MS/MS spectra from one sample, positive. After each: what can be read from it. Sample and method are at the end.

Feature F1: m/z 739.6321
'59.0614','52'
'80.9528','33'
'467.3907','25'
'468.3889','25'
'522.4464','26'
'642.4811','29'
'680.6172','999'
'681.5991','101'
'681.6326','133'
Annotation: Ion formula probably C47H83N2O4+. Another ion of the same compound would help confirm this. RT = 9.3 min

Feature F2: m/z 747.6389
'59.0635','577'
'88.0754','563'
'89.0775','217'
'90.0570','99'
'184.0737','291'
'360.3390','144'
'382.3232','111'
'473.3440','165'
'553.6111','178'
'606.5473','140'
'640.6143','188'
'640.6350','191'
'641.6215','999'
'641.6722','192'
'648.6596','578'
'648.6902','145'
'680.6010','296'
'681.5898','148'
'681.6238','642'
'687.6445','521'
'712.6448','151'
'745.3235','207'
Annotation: Ion formula probably C42H87N2O8+. A better scan would help confirm this. RT = 9.3 min

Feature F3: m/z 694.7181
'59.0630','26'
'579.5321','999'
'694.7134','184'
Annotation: Reads as inorganic or metal-containing ion. RT = 9.4 min

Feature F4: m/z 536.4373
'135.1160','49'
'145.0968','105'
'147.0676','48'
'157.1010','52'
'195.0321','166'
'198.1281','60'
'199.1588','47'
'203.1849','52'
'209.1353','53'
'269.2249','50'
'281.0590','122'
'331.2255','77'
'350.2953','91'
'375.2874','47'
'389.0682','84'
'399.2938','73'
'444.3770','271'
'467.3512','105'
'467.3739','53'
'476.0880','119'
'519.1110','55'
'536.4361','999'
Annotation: By mass alone: 157.1010 C12H13+, 145.0968 C6H13N2O2+. RT = 9.5 min

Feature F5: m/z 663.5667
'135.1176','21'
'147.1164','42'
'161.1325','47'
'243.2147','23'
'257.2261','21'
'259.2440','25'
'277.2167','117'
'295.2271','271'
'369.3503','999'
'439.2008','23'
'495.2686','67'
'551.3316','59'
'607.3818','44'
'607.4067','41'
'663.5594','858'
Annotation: Candidate ion formulas, none certain: C45H75O3+ (score 0.30, explains 66%); C40H75N2O5+ (score 0.17, explains 66%). RT = 9.5 min

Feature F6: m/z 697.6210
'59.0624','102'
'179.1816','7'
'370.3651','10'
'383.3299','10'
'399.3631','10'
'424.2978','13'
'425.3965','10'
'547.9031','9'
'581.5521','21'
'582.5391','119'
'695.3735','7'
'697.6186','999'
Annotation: Reads as inorganic or metal-containing ion. A better scan would help confirm this. RT = 9.6 min

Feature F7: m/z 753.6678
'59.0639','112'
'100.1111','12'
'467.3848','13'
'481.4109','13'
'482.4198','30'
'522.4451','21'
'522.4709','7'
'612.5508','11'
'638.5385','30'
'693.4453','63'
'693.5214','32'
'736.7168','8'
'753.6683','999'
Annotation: Composition C45H89N2O6+; not identified further. Another ion of the same compound would help confirm this. RT = 9.6 min

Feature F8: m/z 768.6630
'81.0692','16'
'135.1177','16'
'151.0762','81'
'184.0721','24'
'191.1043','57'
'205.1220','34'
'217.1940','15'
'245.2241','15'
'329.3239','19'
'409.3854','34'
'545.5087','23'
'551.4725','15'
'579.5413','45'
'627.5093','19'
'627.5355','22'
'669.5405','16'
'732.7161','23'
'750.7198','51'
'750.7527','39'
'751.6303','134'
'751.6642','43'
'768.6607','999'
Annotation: By mass alone: 135.1177 C10H15+. RT = 9.6 min

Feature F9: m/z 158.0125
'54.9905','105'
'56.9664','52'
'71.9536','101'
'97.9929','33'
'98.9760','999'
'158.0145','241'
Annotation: Reads as inorganic or metal-containing ion. RT = 9.6 min

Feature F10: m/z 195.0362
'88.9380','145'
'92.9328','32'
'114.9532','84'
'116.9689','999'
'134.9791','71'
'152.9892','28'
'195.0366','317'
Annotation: Reads as inorganic or metal-containing ion. RT = 9.6 min

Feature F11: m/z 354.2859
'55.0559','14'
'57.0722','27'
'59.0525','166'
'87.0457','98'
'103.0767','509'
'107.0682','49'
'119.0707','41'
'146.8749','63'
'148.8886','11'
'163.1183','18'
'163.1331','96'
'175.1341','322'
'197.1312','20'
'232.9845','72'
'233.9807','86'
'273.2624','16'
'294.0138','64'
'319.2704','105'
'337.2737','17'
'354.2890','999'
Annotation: By mass alone: 163.1331 C8H19O3+, 119.0707 C5H11O3+. RT = 9.6 min

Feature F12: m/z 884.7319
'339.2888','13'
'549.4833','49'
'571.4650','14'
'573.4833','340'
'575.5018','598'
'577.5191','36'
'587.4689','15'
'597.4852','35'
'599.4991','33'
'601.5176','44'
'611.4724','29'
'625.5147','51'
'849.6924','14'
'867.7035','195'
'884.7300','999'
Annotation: Ion formula probably C55H98NO7+. RT = 9.6 min.
Peak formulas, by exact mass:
- 884.7300 precursor
- 867.7035 C55H95O7+
- 611.4724 C39H63O5+
- 601.5176 C39H69O4+
- 597.4852 C39H65O4+
- 577.5191 C37H69O4+
- 575.5018 C37H67O4+

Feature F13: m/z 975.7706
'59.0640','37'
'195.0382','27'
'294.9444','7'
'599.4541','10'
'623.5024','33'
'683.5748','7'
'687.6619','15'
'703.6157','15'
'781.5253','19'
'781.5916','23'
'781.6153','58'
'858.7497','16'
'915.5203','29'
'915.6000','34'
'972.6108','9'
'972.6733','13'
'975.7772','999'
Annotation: Ion formula probably C61H103N2O7+. Another ion of the same compound would help confirm this. RT = 9.7 min.
Peak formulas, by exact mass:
- 975.7772 precursor
- 858.7497 C58H98O4+•
- 781.6153 C48H81N2O6+
- 781.5916 C48H79NO7+•
- 703.6157 C47H79N2O2+
- 599.4541 C37H61NO5+•

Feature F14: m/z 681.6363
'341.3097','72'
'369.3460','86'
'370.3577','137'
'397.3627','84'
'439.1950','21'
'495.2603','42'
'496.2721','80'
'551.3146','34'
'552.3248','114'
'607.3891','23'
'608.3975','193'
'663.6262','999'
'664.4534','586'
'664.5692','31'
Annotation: Composition C43H85O5+; not identified further. A better scan would help confirm this. RT = 9.7 min

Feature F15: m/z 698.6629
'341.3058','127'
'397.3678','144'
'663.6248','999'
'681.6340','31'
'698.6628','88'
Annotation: Composition C43H88NO5+; not identified further. A better scan would help confirm this. RT = 9.7 min

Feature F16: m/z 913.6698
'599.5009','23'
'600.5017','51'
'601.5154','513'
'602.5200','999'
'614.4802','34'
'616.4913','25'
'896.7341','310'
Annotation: Ion formula probably C57H94KO6+. Another ion of the same compound would help confirm this. RT = 9.8 min.
Peak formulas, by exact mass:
- 602.5200 C41H71K+•
- 601.5154 C41H70K+

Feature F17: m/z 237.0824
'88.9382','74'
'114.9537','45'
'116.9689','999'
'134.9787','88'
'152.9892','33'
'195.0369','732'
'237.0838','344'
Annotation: Reads as calcium adduct ion (CaC8H21O3S+). RT = 9.8 min

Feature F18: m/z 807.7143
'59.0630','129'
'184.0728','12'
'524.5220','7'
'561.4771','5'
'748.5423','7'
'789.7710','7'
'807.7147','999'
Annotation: Ion formula probably C49H95N2O6+. Another ion of the same compound would help confirm this. RT = 9.8 min

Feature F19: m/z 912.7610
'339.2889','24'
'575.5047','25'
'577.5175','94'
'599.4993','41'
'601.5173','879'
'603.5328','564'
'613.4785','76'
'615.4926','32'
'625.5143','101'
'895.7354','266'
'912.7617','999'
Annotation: Ion formula probably C57H102NO7+. RT = 9.9 min.
Peak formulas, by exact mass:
- 912.7617 precursor
- 895.7354 C57H99O7+
- 603.5328 C39H71O4+
- 601.5173 C39H69O4+
- 577.5175 C37H69O4+

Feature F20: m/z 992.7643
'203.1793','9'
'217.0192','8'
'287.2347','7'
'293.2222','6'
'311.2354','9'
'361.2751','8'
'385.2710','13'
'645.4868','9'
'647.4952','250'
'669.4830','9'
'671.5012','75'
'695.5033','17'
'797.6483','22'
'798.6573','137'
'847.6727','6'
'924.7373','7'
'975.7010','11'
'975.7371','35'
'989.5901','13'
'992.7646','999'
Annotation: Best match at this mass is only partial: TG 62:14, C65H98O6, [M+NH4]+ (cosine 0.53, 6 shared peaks). RT = 9.9 min

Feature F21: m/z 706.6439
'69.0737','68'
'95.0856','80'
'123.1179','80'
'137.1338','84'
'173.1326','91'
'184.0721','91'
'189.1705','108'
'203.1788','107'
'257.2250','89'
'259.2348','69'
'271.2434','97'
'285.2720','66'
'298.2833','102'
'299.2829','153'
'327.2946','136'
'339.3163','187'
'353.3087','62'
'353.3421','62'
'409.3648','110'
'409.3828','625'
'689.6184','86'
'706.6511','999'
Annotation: Ion formula probably C48H84NO2+. A better scan would help confirm this. RT = 10.0 min.
Peak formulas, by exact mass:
- 706.6511 precursor
- 409.3828 C30H49+
- 353.3421 C23H45O2+
- 327.2946 C23H37N+•
- 271.2434 C20H31+
- 203.1788 C15H23+
- 173.1326 C13H17+
- 137.1338 C10H17+
- 123.1179 C9H15+
- 95.0856 C7H11+

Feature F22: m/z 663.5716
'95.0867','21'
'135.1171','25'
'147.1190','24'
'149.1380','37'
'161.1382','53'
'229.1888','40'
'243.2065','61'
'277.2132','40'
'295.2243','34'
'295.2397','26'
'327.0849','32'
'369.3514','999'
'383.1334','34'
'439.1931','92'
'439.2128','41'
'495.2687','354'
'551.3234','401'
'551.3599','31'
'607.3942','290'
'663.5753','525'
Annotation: Ion formula probably C45H75O3+. Another ion of the same compound would help confirm this. RT = 10.1 min

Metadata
Species: Homo sapiens
Material: fasted plasma
Clinical group: healthy control
Method: positive mode QTOF
Study: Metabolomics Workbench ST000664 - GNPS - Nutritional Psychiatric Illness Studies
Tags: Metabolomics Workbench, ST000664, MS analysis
